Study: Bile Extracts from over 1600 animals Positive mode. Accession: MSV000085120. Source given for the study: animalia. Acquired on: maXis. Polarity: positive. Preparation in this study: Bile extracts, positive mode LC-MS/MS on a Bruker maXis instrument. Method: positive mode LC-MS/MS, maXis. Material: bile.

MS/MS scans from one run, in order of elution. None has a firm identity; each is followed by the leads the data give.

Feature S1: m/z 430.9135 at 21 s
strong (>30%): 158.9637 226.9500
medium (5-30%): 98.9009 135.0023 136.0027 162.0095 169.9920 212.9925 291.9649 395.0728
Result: Likely inorganic or metal-containing ion.

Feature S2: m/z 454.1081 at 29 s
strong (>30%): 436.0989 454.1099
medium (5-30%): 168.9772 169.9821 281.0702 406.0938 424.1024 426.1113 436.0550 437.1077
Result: Neutral losses: H2O to 436.0989, CO to 426.1113. No formula scored well. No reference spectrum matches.

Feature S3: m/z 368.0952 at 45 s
strong (>30%): 178.0515 206.0444 [C10H8NO4+]
medium (5-30%): 179.0537 207.0465
weak (<5%): 156.0825 160.0430 188.0355 [C10H6NO3+]
Result: C16H18NO9+; most likely C16H17NO9 as [M+H]+. No structure assigned. This scan alone may not settle the call.
Ranked candidates for C16H17NO9 [M+H]+: Xanthurenate-8-O-glucoside, O=C(O)c1cc(O)c2cccc(OC3OC(CO)C(O)C(O)C3O)c2n1: 0.13; none of these: 0.87

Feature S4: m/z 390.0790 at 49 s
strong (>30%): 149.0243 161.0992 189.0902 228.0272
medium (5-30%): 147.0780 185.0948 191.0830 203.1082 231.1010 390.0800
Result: Neutral losses: C6H10O5 to 228.0272. Candidate ion formulas, none certain: C16H16ClF3N3O3+ (score 0.13, explains 100%). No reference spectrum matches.

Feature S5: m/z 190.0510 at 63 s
strong (>30%): 162.0547 [C9H8NO2+ (loss of CO)]
medium (5-30%): 116.0480 [C8H6N+ (loss of C2H2O3)] 144.0456 [C9H6NO+ (loss of CH2O2)] 163.0523
weak (<5%): 134.0585
Result: [M+H]+ of C10H7NO3, probably Kynurenic acid, O=C(O)c1cc(=O)c2ccccc2[nH]1. Likely class: Quinolines and derivatives.
Ranked candidates for C10H7NO3 [M+H]+: Kynurenic acid, O=C(O)c1cc(=O)c2ccccc2[nH]1: 0.80; 8-hydroxy-2-quinolinecarboxylic acid, O=C(O)c1ccc2cccc(O)c2n1: 0.05; none of these: 0.15

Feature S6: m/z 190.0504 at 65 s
strong (>30%): 162.0553 [C9H8NO2+ (loss of CO)]
medium (5-30%): 116.0501 [C8H6N+ (loss of C2H2O3)] 134.0613 [C8H8NO+ (loss of C2O2)] 144.0440 [C9H6NO+ (loss of CH2O2)] 145.0478 163.0589
Result: [M+H]+ of C10H7NO3, probably Kynurenic acid, O=C(O)c1cc(=O)c2ccccc2[nH]1. Likely class: Quinolines and derivatives.
Ranked candidates for C10H7NO3 [M+H]+: Kynurenic acid, O=C(O)c1cc(=O)c2ccccc2[nH]1: 0.80; 8-hydroxy-2-quinolinecarboxylic acid, O=C(O)c1ccc2cccc(O)c2n1: 0.05; none of these: 0.15

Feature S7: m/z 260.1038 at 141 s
strong (>30%): 155.0627 157.0780 158.0623 183.0533 [C11H7N2O+ (loss of C2H7NO2)] 201.0654 [C11H9N2O2+ (loss of C2H5NO)]
medium (5-30%): 130.0654 [C9H8N+] 132.0478 172.0860 [C10H10N3+ (loss of C3H4O3)] 173.0715 [C10H9N2O+ (loss of C3H5NO2)] 175.0893
Result: C13H14N3O3+; most likely C13H13N3O3 as [M+H]+. No structure assigned. This scan alone may not settle the call.
Ranked candidates for C13H13N3O3 [M+H]+: 2-acetamido-3-quinoxalin-2-ylpropanoic acid, CC(=O)NC(Cc1cnc2ccccc2n1)C(=O)O: 0.08; CC(=O)NC(Cc1ncnc2ccccc12)C(=O)O (in silico): 0.04; none of these: 0.88

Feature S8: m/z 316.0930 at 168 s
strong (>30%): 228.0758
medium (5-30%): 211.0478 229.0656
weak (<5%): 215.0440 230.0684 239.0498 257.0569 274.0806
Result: Candidate ion formulas, none certain: C12H18N3O5S+ (score 0.09, explains 89%). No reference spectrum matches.
